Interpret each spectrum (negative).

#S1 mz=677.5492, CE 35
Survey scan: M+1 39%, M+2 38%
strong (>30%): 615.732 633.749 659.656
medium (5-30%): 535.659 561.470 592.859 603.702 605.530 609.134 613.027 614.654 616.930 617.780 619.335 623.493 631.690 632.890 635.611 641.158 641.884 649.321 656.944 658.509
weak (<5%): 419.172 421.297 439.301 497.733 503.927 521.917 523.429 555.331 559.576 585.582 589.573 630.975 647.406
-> Reads as inorganic or metal-containing ion. Estimated probability 0.65. RT = 6025 s

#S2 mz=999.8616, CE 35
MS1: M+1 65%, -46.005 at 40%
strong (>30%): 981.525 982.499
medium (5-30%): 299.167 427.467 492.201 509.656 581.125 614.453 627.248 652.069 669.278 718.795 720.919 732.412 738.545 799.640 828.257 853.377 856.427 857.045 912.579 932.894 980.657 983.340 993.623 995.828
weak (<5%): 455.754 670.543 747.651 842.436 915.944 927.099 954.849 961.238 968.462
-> Tentative composition C63H115O8-. This scan alone may not settle the call. Much of the strong signal is not assigned to this ion. RT = 6011 s

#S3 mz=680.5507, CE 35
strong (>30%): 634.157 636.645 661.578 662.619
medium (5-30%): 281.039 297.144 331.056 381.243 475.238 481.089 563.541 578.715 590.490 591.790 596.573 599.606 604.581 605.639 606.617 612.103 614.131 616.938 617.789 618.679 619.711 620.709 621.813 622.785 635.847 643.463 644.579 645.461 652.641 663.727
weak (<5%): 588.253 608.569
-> Reads as inorganic or metal-containing ion. Estimated probability 0.65. RT = 6039 s

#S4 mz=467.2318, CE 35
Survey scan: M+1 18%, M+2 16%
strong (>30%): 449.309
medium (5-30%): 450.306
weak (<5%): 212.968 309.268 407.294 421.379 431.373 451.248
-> Tentative composition C21H39O9S-. Much of the strong signal is not assigned to this ion. RT = 6003 s

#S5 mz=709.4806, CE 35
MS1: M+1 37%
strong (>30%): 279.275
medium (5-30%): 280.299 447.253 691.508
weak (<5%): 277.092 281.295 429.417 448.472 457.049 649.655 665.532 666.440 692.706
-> Tentative composition C40H70O8P-. This scan alone may not settle the call. Much of the strong signal is not assigned to this ion. RT = 6002 s

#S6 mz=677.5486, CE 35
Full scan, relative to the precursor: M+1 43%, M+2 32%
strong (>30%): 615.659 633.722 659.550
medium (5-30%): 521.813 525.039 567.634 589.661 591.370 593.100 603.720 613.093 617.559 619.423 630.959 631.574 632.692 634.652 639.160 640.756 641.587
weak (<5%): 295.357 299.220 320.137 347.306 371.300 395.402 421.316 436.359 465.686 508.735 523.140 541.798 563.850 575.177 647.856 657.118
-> Reads as inorganic or metal-containing ion. Estimated probability 0.65. RT = 5999 s

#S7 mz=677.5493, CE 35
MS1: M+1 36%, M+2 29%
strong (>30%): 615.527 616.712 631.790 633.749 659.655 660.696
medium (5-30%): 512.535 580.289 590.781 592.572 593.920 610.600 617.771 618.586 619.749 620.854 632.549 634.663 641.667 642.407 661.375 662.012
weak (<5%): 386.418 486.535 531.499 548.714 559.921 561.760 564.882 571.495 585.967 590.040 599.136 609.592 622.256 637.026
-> Reads as inorganic or metal-containing ion. Estimated probability 0.65. RT = 6041 s

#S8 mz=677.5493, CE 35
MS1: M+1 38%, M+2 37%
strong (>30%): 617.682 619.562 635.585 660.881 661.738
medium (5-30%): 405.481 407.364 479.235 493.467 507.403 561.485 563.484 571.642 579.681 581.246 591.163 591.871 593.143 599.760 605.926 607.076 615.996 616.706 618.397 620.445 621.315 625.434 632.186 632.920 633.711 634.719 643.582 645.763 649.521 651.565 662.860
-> Reads as inorganic or metal-containing ion. Estimated probability 0.65. RT = 6011 s

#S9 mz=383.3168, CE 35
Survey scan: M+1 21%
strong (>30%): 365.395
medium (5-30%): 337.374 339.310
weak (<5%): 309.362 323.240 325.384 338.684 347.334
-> Tentative composition C23H43O4-. Much of the strong signal is not assigned to this ion. RT = 6006 s

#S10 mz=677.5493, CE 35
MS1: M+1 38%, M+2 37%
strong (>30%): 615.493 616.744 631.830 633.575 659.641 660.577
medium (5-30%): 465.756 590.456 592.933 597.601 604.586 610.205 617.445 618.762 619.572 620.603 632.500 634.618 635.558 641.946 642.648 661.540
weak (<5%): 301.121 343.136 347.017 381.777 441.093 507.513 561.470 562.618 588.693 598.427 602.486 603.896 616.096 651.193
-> Reads as inorganic or metal-containing ion. Estimated probability 0.65. RT = 6010 s

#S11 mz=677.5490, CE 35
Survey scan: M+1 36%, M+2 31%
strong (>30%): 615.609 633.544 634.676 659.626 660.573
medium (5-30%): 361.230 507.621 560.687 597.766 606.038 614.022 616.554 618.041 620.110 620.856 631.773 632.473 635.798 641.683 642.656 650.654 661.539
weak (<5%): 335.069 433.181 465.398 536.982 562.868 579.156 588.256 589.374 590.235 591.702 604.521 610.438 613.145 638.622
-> Reads as inorganic or metal-containing ion. Estimated probability 0.65. RT = 6038 s

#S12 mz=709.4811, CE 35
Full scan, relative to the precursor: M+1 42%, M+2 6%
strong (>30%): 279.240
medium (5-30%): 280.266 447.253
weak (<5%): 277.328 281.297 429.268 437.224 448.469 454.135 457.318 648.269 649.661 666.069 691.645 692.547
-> Tentative composition C40H70O8P-. This scan alone may not settle the call. Much of the strong signal is not assigned to this ion. RT = 6005 s

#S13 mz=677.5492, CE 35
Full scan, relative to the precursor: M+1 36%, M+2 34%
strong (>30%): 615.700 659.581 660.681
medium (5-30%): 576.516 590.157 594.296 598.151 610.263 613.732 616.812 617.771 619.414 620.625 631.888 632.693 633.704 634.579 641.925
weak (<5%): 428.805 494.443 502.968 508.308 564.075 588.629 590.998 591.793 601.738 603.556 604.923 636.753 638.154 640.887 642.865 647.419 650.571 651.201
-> Reads as inorganic or metal-containing ion. Estimated probability 0.65. RT = 6014 s

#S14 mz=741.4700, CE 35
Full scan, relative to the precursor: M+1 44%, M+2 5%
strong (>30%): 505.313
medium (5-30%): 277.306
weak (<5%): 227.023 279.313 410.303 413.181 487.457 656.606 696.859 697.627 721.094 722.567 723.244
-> Formula candidates: C42H65N2O9- 0.21. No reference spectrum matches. RT = 6016 s

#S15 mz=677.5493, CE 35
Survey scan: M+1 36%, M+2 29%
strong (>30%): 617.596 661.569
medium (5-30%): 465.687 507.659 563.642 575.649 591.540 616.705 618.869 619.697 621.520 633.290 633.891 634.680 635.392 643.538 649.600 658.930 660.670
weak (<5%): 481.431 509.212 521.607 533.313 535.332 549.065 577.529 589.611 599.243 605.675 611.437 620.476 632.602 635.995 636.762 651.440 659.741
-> Reads as inorganic or metal-containing ion. Estimated probability 0.65. RT = 6041 s

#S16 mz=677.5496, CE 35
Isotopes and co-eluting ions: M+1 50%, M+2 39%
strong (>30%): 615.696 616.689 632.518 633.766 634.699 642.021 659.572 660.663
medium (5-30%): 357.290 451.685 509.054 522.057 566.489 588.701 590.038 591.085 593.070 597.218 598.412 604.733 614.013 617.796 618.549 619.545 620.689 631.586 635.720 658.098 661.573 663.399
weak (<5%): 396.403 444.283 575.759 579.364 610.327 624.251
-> Reads as inorganic or metal-containing ion. Estimated probability 0.65. RT = 6015 s

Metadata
Instrument: LTQ-FT (Thermo Fisher Scientific)
Sample: blank or medium control
Data set: LC-MS analysis of parsley
